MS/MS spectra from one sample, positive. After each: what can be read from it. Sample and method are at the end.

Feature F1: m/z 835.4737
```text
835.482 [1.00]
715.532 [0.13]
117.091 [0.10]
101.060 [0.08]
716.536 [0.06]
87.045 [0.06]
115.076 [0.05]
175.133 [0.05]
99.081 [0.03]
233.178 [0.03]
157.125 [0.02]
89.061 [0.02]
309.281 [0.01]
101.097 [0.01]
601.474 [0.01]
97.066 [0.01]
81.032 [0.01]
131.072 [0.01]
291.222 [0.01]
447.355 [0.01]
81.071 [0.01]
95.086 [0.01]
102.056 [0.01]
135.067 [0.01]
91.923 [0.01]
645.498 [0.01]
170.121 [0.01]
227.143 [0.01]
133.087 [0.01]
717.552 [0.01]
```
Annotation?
Small ions: 117.091 C6H13O2+, 101.060 C5H9O2+, 87.045 C4H7O2+. Observed at 7.1 min.

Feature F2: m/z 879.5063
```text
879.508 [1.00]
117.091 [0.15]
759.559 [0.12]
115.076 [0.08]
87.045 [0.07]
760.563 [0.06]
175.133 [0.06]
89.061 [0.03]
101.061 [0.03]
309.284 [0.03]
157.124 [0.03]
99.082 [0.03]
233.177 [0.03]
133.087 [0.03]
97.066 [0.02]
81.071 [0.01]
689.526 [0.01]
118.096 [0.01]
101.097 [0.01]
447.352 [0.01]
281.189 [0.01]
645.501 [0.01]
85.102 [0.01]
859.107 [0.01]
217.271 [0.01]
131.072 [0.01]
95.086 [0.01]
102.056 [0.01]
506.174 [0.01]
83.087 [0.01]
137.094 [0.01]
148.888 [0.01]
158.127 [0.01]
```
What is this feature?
Small ions: 117.091 C6H13O2+, 115.076 C6H11O2+, 87.045 C4H7O2+. Observed at 7.1 min.

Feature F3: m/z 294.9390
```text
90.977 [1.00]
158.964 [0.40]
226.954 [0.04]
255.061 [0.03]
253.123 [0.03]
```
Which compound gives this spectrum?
Reads as inorganic or metal-containing ion. Estimated probability 0.80. Observed at 7.6 min.

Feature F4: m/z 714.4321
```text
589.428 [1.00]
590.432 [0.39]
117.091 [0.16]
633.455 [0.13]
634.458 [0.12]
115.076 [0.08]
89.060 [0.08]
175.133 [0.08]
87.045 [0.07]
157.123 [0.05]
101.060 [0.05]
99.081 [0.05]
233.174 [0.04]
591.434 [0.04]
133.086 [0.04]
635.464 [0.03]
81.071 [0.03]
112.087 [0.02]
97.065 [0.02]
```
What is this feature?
Ranked ion formulas (unconfirmed): C37H65NO10P+ 0.14. Small ions: 117.091 C6H13O2+, 115.076 C6H11O2+, 89.060 C4H9O2+. Observed at 6.1 min.

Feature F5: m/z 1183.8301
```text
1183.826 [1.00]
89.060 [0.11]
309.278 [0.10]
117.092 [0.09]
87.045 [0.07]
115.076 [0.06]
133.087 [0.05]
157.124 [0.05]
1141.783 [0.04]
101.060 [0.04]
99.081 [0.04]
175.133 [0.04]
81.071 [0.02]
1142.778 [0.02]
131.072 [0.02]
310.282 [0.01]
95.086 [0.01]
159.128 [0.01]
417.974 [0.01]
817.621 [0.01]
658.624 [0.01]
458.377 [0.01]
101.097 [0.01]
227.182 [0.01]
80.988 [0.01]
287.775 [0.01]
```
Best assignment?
Neutral losses: C3H6 to 1141.783. Small ions: 117.092 C6H13O2+, 89.060 C4H9O2+, 87.045 C4H7O2+. Often a marker: 89.060 (polyethylene glycol unit); isomers are possible. Observed at 6.2 min.

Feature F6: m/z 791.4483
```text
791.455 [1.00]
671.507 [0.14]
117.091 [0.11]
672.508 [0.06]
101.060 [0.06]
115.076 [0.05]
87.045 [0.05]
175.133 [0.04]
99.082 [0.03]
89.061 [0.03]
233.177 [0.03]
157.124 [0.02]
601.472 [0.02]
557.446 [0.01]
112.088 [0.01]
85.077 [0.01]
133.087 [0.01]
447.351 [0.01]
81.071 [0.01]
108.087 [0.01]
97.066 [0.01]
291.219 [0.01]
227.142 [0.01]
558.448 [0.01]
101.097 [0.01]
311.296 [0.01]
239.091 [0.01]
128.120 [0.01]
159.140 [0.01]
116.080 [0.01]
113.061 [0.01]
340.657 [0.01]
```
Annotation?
Small ions: 117.091 C6H13O2+, 115.076 C6H11O2+, 101.060 C5H9O2+. Observed at 7.0 min.

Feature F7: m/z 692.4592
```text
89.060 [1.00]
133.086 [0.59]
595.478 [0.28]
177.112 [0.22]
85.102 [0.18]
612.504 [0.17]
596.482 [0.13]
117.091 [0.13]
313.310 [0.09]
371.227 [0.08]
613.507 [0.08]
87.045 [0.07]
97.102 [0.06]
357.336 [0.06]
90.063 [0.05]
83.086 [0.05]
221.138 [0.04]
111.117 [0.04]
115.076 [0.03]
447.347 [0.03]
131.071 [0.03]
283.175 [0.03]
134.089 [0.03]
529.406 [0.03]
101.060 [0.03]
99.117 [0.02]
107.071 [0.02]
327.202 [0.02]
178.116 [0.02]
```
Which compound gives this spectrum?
Best ion formula, uncertain: C35H66NO12+. The call may need more than this one scan. Estimated probability 0.67. Observed at 6.5 min.
Candidates for C35H62O12 [M+NH4]+, with the chance of each: CCCCCCCCc1ccc(OCCOCCOCCOCCOCCOCCOCCOCCOCCOCCC(=O)O)cc1: 0.12; CCCCCCCCc1ccc(OCCOCCOCCOCCOCCOCCOCCOCCOCCOCC(=O)OC)cc1: 0.04; not listed: 0.84

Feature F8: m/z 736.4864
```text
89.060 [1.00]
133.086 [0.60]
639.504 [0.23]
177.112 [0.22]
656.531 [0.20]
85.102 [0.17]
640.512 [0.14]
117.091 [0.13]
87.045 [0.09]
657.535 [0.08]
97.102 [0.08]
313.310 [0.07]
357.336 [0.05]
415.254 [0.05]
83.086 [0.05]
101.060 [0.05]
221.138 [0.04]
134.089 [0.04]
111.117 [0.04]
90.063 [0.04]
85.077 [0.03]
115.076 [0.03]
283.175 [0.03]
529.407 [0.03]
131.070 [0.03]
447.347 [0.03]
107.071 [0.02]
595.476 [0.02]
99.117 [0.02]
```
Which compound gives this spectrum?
Fragments: 133.086 C6H13O3+, 89.060 C4H9O2+. Tentatively CCCCCCCCCCCCCCCCOCCOCCOCCOCCOCCOCCOCCOCCOCCOS(=O)(=O)O or a related isomer (C34H70O13S, [M+NH4]+). Estimated probability 0.55. Observed at 6.5 min.
Candidates for C34H70O13S [M+NH4]+, with the chance of each: CCCCCCCCCCCCCCCCOCCOCCOCCOCCOCCOCCOCCOCCOCCOS(=O)(=O)O: 0.55; not listed: 0.45

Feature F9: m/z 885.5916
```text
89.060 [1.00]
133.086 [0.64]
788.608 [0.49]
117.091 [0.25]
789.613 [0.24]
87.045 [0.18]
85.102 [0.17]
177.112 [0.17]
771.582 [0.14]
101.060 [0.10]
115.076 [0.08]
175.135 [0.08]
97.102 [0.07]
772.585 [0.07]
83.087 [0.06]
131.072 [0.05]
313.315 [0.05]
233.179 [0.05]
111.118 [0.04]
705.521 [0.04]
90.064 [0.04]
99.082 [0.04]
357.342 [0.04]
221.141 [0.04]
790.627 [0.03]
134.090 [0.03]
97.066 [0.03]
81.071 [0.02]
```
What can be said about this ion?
Small ions: 133.086 C6H13O3+, 117.091 C6H13O2+, 89.060 C4H9O2+. Often a marker: 133.086 (polyethylene glycol unit), 89.060 (polyethylene glycol unit); isomers are possible. Observed at 6.6 min.

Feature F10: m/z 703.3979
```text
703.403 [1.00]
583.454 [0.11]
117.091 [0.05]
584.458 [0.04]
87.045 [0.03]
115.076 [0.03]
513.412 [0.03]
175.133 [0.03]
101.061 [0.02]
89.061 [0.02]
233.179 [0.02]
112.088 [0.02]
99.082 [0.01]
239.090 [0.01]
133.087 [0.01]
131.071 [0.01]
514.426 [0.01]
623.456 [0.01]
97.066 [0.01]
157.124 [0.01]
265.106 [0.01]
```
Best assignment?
Small ions: 117.091 C6H13O2+, 115.076 C6H11O2+, 87.045 C4H7O2+. Observed at 7.0 min.

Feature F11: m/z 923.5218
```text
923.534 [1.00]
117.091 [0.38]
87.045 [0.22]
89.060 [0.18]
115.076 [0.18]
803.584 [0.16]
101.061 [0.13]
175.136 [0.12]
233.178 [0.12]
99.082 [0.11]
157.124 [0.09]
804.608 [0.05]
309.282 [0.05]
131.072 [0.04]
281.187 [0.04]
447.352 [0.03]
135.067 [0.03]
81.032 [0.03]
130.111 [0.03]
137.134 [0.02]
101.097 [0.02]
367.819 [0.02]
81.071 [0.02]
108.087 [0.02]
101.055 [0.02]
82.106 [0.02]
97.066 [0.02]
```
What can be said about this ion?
Small ions: 117.091 C6H13O2+, 89.060 C4H9O2+, 87.045 C4H7O2+. Often a marker: 89.060 (polyethylene glycol unit); isomers are possible. Observed at 7.1 min.

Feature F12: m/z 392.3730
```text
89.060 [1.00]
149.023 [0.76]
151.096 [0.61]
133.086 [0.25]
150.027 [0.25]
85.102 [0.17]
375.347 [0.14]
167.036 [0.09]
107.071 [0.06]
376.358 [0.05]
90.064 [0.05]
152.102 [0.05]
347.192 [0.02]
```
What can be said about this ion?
Fragment formulas: 375.347 C22H47O4+, 151.096 C6H15O4+, 107.071 C4H11O3+, 85.102 C6H13+. Best ion formula, uncertain: C22H50NO4+. Estimated probability 0.70. Observed at 6.4 min.
Candidates for C22H46O4 [M+NH4]+, with the chance of each: 2-[2-(2-hexadecoxyethoxy)ethoxy]ethanol, CCCCCCCCCCCCCCCCOCCOCCOCCO: 0.23; not listed: 0.77

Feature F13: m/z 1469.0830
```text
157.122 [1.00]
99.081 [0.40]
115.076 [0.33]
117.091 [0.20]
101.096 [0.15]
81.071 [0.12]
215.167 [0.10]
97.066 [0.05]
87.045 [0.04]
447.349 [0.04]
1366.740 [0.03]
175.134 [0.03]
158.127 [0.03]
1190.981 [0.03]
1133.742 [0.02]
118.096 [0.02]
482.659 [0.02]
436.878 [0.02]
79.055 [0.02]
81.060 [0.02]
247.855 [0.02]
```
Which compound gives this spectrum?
Small ions: 157.122 C9H17O2+, 115.076 C6H11O2+, 99.081 C6H11O+. Observed at 7.0 min.

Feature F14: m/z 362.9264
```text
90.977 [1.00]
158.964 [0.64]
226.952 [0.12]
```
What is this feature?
Reads as salt cluster ion (C5H5O10Na6+). Estimated probability 0.94. Observed at 7.4 min.

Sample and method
Source given for the study: environmental samples
MS platform: Q Exactive
Study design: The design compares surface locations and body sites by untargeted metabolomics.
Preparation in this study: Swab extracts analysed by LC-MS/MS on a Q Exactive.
Material: car surface swab
Area: Driver
Title: MS Human habitat Group 3
